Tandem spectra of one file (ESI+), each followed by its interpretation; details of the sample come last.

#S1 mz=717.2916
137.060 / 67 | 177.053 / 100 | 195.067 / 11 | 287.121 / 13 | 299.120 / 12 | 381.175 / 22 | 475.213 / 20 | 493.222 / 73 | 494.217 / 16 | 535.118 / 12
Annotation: Unknown. It comes off at 4.1 min.

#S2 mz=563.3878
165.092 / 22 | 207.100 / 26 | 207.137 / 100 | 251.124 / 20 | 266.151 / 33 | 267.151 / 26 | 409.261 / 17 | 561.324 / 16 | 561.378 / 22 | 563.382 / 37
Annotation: Unknown. It comes off at 7.6 min.

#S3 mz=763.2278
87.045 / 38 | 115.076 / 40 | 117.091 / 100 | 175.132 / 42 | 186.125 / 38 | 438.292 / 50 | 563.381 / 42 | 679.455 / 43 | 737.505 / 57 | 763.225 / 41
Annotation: Small ions: 117.091 C6H13O2+. It comes off at 9.4 min.

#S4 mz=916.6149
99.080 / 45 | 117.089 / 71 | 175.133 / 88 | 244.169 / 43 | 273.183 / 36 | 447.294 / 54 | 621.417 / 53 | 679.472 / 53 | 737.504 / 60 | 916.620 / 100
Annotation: No confident match or formula. It comes off at 9.6 min.

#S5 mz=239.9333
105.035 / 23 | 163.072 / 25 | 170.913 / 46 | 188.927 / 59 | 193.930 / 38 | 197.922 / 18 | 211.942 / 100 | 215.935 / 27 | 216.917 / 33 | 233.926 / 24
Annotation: Likely inorganic or metal-containing ion. Estimated probability 0.65. It comes off at 11.2 min.

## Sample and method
Source: Homo sapiens
Instrument: maXis
Sample: material: feces
Dataset: Danone fermentation study
MassIVE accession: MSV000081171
